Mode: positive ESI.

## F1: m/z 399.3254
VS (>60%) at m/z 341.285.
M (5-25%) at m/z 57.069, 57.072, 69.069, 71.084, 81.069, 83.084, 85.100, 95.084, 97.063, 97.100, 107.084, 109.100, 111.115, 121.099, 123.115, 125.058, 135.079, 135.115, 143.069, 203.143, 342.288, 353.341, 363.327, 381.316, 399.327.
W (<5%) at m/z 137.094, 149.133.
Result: Best ion formula, uncertain: C27H43O2+. A better scan would help confirm this. Confidence 0.89. Retention time: 5.8 min.
Peaks: m/z 57.069 C4H9+; m/z 149.133 C11H17+; m/z 203.143 C14H19O+ (C13H24O lost); m/z 341.285 C24H37O+ (C3H6O lost); m/z 381.316 C27H41O+ (H2O lost); m/z 399.327 precursor

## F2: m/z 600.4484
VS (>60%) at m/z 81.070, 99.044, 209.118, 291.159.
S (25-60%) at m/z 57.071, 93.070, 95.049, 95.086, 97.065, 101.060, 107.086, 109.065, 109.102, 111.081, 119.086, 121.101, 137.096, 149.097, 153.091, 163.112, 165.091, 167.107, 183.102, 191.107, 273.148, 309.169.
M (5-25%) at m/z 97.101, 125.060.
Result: Likely formula C33H58O8 ([M+NH4]+, ion C33H62NO8+). A better scan would help confirm this. Confidence 0.90. Retention time: 5.9 min.
Peaks: m/z 57.071 C4H9+; m/z 81.070 C6H9+; m/z 93.070 C7H9+; m/z 95.049 C6H7O+; m/z 95.086 C7H11+; m/z 97.065 C6H9O+; m/z 97.101 C7H13+; m/z 99.044 C5H7O2+; m/z 101.060 C5H9O2+; m/z 107.086 C8H11+; m/z 109.065 C7H9O+; m/z 109.102 C8H13+; m/z 111.081 C7H11O+; m/z 119.086 C9H11+; m/z 125.060 C7H9O2+; m/z 137.096 C9H13O+; m/z 149.097 C10H13O+; m/z 153.091 C9H13O2+; m/z 163.112 C11H15O+; m/z 165.091 C10H13O2+; m/z 167.107 C10H15O2+; m/z 183.102 C10H15O3+; m/z 191.107 C12H15O2+; m/z 209.118 C12H17O3+; m/z 273.148 C17H21O3+; m/z 291.159 C17H23O4+; m/z 309.169 C17H25O5+

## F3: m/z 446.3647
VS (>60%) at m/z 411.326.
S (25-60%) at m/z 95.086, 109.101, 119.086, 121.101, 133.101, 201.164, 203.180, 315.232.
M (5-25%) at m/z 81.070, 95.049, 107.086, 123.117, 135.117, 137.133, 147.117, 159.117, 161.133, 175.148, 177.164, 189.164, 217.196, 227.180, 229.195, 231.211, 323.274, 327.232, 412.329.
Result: Neutral losses: H2O + NH3 to 411.326. By mass alone: 161.133 C12H17+, 159.117 C12H15+, 147.117 C11H15+, 137.133 C10H17+, 135.117 C10H15+, 123.117 C9H15+, 119.086 C9H11+, 109.101 C8H13+, 107.086 C8H11+, 95.086 C7H11+, 81.070 C6H9+. Formula candidates: C28H48NO3+, score 0.50. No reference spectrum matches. Retention time: 5.8 min.

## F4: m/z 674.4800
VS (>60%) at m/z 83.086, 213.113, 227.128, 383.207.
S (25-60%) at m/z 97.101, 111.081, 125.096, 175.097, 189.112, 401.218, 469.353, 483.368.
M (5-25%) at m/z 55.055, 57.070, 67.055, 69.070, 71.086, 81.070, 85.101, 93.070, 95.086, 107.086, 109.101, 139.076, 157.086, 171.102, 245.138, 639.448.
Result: Best ion formula, uncertain: C36H68NO10+. Retention time: 5.8 min.
Peaks: m/z 55.055 C4H7+; m/z 57.070 C4H9+; m/z 67.055 C5H7+; m/z 69.070 C5H9+; m/z 71.086 C5H11+; m/z 81.070 C6H9+; m/z 83.086 C6H11+; m/z 85.101 C6H13+; m/z 93.070 C7H9+; m/z 95.086 C7H11+; m/z 97.101 C7H13+; m/z 107.086 C8H11+; m/z 109.101 C8H13+; m/z 111.081 C7H11O+; m/z 139.076 C8H11O2+; m/z 157.086 C8H13O3+; m/z 171.102 C9H15O3+; m/z 175.097 C8H15O4+; m/z 189.112 C9H17O4+; m/z 213.113 C11H17O4+; m/z 227.128 C12H19O4+; m/z 245.138 C12H21O5+; m/z 401.218 C20H33O8+; m/z 469.353 C27H49O6+; m/z 483.368 C28H51O6+ (C8H17NO4 lost); m/z 639.448 C36H63O9+ (H2O + NH3 lost)

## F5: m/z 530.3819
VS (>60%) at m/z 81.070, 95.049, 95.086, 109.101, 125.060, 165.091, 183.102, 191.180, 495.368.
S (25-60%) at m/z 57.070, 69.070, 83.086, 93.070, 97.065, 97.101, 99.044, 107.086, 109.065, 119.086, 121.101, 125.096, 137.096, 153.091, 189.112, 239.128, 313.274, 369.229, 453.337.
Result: The ion is C32H52NO5+. A better scan would help confirm this. Confidence 0.92. Retention time: 5.8 min.
Peaks: m/z 57.070 C4H9+; m/z 69.070 C5H9+; m/z 81.070 C6H9+; m/z 83.086 C6H11+; m/z 93.070 C7H9+; m/z 95.049 C6H7O+; m/z 95.086 C7H11+; m/z 97.065 C6H9O+; m/z 97.101 C7H13+; m/z 99.044 C5H7O2+; m/z 107.086 C8H11+; m/z 109.065 C7H9O+; m/z 109.101 C8H13+; m/z 119.086 C9H11+; m/z 125.060 C7H9O2+; m/z 137.096 C9H13O+; m/z 153.091 C9H13O2+; m/z 165.091 C10H13O2+; m/z 183.102 C10H15O3+; m/z 189.112 C9H17O4+; m/z 191.180 C14H23+; m/z 239.128 C13H19O4+; m/z 313.274 C19H37O3+; m/z 369.229 C23H31NO3+•; m/z 453.337 C30H45O3+ (C2H7NO2 lost); m/z 495.368 C32H49NO3+•

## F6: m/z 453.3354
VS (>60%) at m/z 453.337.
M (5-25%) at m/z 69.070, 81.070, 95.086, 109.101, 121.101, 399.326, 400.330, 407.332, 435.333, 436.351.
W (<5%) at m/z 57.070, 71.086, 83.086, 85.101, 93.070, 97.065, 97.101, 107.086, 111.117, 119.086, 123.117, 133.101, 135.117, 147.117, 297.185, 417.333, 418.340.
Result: Best ion formula, uncertain: C30H45O3+. Confidence 0.84. Retention time: 5.8 min.
Peaks: m/z 57.070 C4H9+; m/z 69.070 C5H9+; m/z 71.086 C5H11+; m/z 81.070 C6H9+; m/z 83.086 C6H11+; m/z 85.101 C6H13+; m/z 93.070 C7H9+; m/z 95.086 C7H11+; m/z 97.065 C6H9O+; m/z 97.101 C7H13+; m/z 107.086 C8H11+; m/z 109.101 C8H13+; m/z 111.117 C8H15+; m/z 119.086 C9H11+; m/z 123.117 C9H15+; m/z 135.117 C10H15+; m/z 147.117 C11H15+; m/z 297.185 C20H25O2+ (C10H20O lost); m/z 399.326 C27H43O2+ (C3H2O lost); m/z 407.332 C29H43O+ (CH2O2 lost); m/z 453.337 precursor

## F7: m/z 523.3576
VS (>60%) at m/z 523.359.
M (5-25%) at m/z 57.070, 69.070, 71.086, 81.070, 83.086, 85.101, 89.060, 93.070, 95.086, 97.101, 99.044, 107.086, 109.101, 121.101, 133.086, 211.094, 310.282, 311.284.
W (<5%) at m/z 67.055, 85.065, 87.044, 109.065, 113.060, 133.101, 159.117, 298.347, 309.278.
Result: Best ion formula, uncertain: C28H52NaO7+. A better scan would help confirm this. Confidence 0.55. Retention time: 5.8 min.
Peaks: m/z 57.070 C4H9+; m/z 67.055 C5H7+; m/z 69.070 C5H9+; m/z 71.086 C5H11+; m/z 81.070 C6H9+; m/z 83.086 C6H11+; m/z 85.065 C5H9O+; m/z 85.101 C6H13+; m/z 87.044 C4H7O2+; m/z 93.070 C7H9+; m/z 95.086 C7H11+; m/z 97.101 C7H13+; m/z 99.044 C5H7O2+; m/z 107.086 C8H11+; m/z 109.065 C7H9O+; m/z 109.101 C8H13+; m/z 113.060 C6H9O2+; m/z 159.117 C12H15+; m/z 211.094 C9H16NaO4+; m/z 523.359 precursor

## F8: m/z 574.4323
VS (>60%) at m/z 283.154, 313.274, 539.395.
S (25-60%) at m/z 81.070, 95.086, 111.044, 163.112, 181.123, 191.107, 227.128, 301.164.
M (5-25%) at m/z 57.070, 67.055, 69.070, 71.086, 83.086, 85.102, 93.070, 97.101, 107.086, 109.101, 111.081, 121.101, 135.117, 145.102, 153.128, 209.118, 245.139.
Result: Best ion formula, uncertain: C31H60NO8+. Retention time: 5.8 min.
Peaks: m/z 57.070 C4H9+; m/z 67.055 C5H7+; m/z 69.070 C5H9+; m/z 71.086 C5H11+; m/z 81.070 C6H9+; m/z 83.086 C6H11+; m/z 85.102 C6H13+; m/z 93.070 C7H9+; m/z 95.086 C7H11+; m/z 97.101 C7H13+; m/z 107.086 C8H11+; m/z 109.101 C8H13+; m/z 111.044 C6H7O2+; m/z 111.081 C7H11O+; m/z 135.117 C10H15+; m/z 145.102 C11H13+; m/z 153.128 C10H17O+; m/z 163.112 C11H15O+; m/z 181.123 C11H17O2+; m/z 191.107 C12H15O2+; m/z 209.118 C12H17O3+; m/z 227.128 C12H19O4+; m/z 245.139 C12H21O5+; m/z 283.154 C15H23O5+; m/z 301.164 C15H25O6+; m/z 313.274 C19H37O3+; m/z 539.395 C31H55O7+ (H2O + NH3 lost)

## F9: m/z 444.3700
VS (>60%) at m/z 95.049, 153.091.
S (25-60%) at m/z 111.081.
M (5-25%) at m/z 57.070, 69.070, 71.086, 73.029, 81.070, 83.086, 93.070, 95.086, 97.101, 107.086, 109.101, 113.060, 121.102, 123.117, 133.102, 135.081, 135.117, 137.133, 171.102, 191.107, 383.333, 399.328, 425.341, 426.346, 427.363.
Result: Best ion formula, uncertain: C25H50NO5+. Confidence 0.69. Retention time: 5.9 min.
Peaks: m/z 57.070 C4H9+; m/z 69.070 C5H9+; m/z 71.086 C5H11+; m/z 73.029 C3H5O2+; m/z 81.070 C6H9+; m/z 83.086 C6H11+; m/z 93.070 C7H9+; m/z 95.049 C6H7O+; m/z 95.086 C7H11+; m/z 97.101 C7H13+; m/z 107.086 C8H11+; m/z 109.101 C8H13+; m/z 111.081 C7H11O+; m/z 113.060 C6H9O2+; m/z 123.117 C9H15+; m/z 135.117 C10H15+; m/z 137.133 C10H17+; m/z 153.091 C9H13O2+; m/z 171.102 C9H15O3+; m/z 191.107 C12H15O2+

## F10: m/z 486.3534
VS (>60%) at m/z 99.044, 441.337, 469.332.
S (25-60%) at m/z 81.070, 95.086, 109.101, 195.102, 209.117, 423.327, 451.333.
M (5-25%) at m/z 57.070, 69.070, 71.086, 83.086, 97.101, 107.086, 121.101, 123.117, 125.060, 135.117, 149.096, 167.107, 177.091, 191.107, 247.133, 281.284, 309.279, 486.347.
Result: By mass alone: 135.117 C10H15+, 123.117 C9H15+, 109.101 C8H13+, 107.086 C8H11+, 97.101 C7H13+, 95.086 C7H11+, 83.086 C6H11+, 81.070 C6H9+, 71.086 C5H11+, 69.070 C5H9+, 57.070 C4H9+. No formula scored well. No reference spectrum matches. Retention time: 5.8 min.

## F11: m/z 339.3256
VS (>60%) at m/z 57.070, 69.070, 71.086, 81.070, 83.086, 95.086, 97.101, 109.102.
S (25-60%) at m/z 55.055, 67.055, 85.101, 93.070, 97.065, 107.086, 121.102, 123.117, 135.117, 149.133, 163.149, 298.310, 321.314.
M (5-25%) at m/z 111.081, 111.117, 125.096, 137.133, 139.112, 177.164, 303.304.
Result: [M+H-H2O]+ of C22H44O3; a weak lead is 8-hydroxydocosanoic acid, CCCCCCCCCCCCCCC(O)CCCCCCC(=O)O or something close to it. Class: Fatty Acyls. Confidence 0.51. Retention time: 5.8 min.
Peaks: m/z 55.055 C4H7+; m/z 57.070 C4H9+; m/z 67.055 C5H7+; m/z 69.070 C5H9+; m/z 71.086 C5H11+; m/z 81.070 C6H9+; m/z 83.086 C6H11+; m/z 85.101 C6H13+; m/z 93.070 C7H9+; m/z 95.086 C7H11+; m/z 97.065 C6H9O+; m/z 97.101 C7H13+; m/z 107.086 C8H11+; m/z 109.102 C8H13+; m/z 111.081 C7H11O+; m/z 111.117 C8H15+; m/z 123.117 C9H15+; m/z 135.117 C10H15+; m/z 137.133 C10H17+; m/z 139.112 C9H15O+; m/z 149.133 C11H17+ (C11H26O2 lost); m/z 163.149 C12H19+ (C10H24O2 lost); m/z 177.164 C13H21+ (C9H22O2 lost); m/z 303.304 C22H39+ (2 H2O lost); m/z 321.314 C22H41O+ (H2O lost)

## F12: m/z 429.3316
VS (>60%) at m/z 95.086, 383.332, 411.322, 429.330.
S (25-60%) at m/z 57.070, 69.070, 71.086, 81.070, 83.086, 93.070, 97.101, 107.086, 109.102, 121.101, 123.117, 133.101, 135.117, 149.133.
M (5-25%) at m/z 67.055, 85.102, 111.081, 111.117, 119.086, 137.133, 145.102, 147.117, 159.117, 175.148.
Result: Neutral losses: H2O to 411.322. By mass alone: 159.117 C12H15+, 149.133 C11H17+, 147.117 C11H15+, 145.102 C11H13+, 137.133 C10H17+, 135.117 C10H15+, 123.117 C9H15+, 119.086 C9H11+, 111.117 C8H15+, 109.102 C8H13+, 107.086 C8H11+, 97.101 C7H13+, 95.086 C7H11+, 93.070 C7H9+, 85.102 C6H13+, 83.086 C6H11+, 81.070 C6H9+, 71.086 C5H11+, 69.070 C5H9+, 67.055 C5H7+, 57.070 C4H9+. No formula scored well. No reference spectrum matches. Retention time: 5.9 min.

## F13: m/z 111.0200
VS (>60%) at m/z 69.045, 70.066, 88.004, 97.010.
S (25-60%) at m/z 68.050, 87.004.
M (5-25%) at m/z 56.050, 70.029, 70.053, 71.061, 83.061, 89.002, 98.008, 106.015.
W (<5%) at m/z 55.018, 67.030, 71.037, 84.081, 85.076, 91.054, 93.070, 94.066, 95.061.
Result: No formula scored well. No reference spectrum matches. Retention time: 5.9 min.

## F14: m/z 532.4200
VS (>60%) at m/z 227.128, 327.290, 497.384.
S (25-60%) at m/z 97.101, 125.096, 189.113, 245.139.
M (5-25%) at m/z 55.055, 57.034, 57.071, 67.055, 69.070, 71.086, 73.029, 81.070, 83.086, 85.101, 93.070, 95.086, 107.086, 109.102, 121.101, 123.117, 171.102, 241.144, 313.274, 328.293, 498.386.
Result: Best ion formula, uncertain: C29H58NO7+. Retention time: 5.9 min.
Peaks: m/z 55.055 C4H7+; m/z 57.034 C3H5O+; m/z 57.071 C4H9+; m/z 67.055 C5H7+; m/z 69.070 C5H9+; m/z 71.086 C5H11+; m/z 73.029 C3H5O2+; m/z 81.070 C6H9+; m/z 83.086 C6H11+; m/z 85.101 C6H13+; m/z 93.070 C7H9+; m/z 95.086 C7H11+; m/z 97.101 C7H13+; m/z 107.086 C8H11+; m/z 109.102 C8H13+; m/z 123.117 C9H15+; m/z 171.102 C9H15O3+; m/z 189.113 C9H17O4+; m/z 227.128 C12H19O4+; m/z 241.144 C13H21O4+; m/z 245.139 C12H21O5+; m/z 313.274 C19H37O3+; m/z 327.290 C20H39O3+; m/z 497.384 C29H53O6+ (H2O + NH3 lost)

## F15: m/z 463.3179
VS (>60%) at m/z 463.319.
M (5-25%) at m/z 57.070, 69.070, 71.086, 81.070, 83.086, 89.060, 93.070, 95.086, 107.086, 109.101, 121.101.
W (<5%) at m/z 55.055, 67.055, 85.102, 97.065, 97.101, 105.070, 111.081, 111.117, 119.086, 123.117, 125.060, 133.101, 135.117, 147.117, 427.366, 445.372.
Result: Best ion formula, uncertain: C29H44NaO3+. This ion alone may not settle the call. Confidence 0.84. Retention time: 5.8 min.
Peaks: m/z 55.055 C4H7+; m/z 57.070 C4H9+; m/z 67.055 C5H7+; m/z 69.070 C5H9+; m/z 71.086 C5H11+; m/z 81.070 C6H9+; m/z 83.086 C6H11+; m/z 85.102 C6H13+; m/z 93.070 C7H9+; m/z 95.086 C7H11+; m/z 97.065 C6H9O+; m/z 97.101 C7H13+; m/z 105.070 C8H9+; m/z 107.086 C8H11+; m/z 109.101 C8H13+; m/z 111.081 C7H11O+; m/z 111.117 C8H15+; m/z 119.086 C9H11+; m/z 123.117 C9H15+; m/z 125.060 C7H9O2+; m/z 135.117 C10H15+; m/z 147.117 C11H15+; m/z 463.319 precursor

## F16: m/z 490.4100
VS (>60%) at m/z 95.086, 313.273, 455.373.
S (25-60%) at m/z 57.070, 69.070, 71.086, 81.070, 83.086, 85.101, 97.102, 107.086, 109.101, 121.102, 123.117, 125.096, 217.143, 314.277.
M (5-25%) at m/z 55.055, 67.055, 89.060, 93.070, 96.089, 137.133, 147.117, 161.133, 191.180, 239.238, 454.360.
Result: Best ion formula, uncertain: C27H56NO6+. Retention time: 5.8 min.
Peaks: m/z 55.055 C4H7+; m/z 57.070 C4H9+; m/z 67.055 C5H7+; m/z 69.070 C5H9+; m/z 71.086 C5H11+; m/z 81.070 C6H9+; m/z 83.086 C6H11+; m/z 85.101 C6H13+; m/z 93.070 C7H9+; m/z 95.086 C7H11+; m/z 97.102 C7H13+; m/z 107.086 C8H11+; m/z 109.101 C8H13+; m/z 123.117 C9H15+; m/z 137.133 C10H17+; m/z 147.117 C11H15+; m/z 161.133 C12H17+; m/z 191.180 C14H23+; m/z 217.143 C11H21O4+; m/z 239.238 C16H31O+; m/z 313.273 C19H37O3+ (C8H19NO3 lost); m/z 455.373 C27H51O5+ (H2O + NH3 lost)

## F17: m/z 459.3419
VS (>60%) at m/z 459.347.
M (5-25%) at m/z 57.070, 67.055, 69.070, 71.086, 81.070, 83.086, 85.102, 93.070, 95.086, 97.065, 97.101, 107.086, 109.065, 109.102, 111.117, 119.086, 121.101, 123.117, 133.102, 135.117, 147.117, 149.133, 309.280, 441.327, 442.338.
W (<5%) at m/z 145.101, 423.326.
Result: Formula candidates: C24H47N2O6+, score 0.66; C28H47N2OS+, score 0.09. Top candidate: [M+H]+ of C24H46N2O6. If C24H47N2O6+: fragment formulas: 309.280 C20H37O2+, 149.133 C11H17+, 147.117 C11H15+, 145.101 C11H13+, 135.117 C10H15+, 123.117 C9H15+, 119.086 C9H11+, 111.117 C8H15+, 109.102 C8H13+, 109.065 C7H9O+, 107.086 C8H11+, 97.101 C7H13+, 97.065 C6H9O+, 95.086 C7H11+, 93.070 C7H9+, 85.102 C6H13+, 83.086 C6H11+, 81.070 C6H9+, 71.086 C5H11+, 69.070 C5H9+, 67.055 C5H7+, 57.070 C4H9+. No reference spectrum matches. Retention time: 5.8 min.

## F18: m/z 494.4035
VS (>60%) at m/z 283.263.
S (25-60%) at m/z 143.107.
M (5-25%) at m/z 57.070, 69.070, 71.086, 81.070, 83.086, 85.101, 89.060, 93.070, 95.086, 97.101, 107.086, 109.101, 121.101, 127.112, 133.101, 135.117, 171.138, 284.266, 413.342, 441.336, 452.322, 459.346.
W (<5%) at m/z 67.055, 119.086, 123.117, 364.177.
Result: Best ion formula, uncertain: C26H56NO7+. Some main peaks are unassigned, so the spectrum may be mixed. Retention time: 5.8 min.

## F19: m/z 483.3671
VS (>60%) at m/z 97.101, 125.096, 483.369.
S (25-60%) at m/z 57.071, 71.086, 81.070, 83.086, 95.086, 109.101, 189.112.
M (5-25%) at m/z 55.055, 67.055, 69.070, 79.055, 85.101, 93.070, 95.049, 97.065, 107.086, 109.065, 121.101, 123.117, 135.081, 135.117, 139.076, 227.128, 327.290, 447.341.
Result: Best ion formula, uncertain: C28H51O6+. Possibly formed in the source. Confidence 0.87. Retention time: 5.8 min.
Peaks: m/z 55.055 C4H7+; m/z 57.071 C4H9+; m/z 67.055 C5H7+; m/z 69.070 C5H9+; m/z 71.086 C5H11+; m/z 79.055 C6H7+; m/z 81.070 C6H9+; m/z 83.086 C6H11+; m/z 85.101 C6H13+; m/z 93.070 C7H9+; m/z 95.049 C6H7O+; m/z 95.086 C7H11+; m/z 97.065 C6H9O+; m/z 97.101 C7H13+; m/z 107.086 C8H11+; m/z 109.065 C7H9O+; m/z 109.101 C8H13+; m/z 123.117 C9H15+; m/z 135.117 C10H15+; m/z 139.076 C8H11O2+; m/z 189.112 C9H17O4+; m/z 227.128 C12H19O4+; m/z 327.290 C20H39O3+ (C8H12O3 lost); m/z 483.369 precursor

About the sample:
Sample origin: Homo sapiens
Acquired on: Q Exactive
Study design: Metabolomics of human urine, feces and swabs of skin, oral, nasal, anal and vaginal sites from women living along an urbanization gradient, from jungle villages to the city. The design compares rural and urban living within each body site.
Method: C18 positive ESI, Q Exactive
Material: arm skin
Extract: ethanol-water (9:1)
Clinical group: healthy
Study: Amerindians UrbanizationGradient
MassIVE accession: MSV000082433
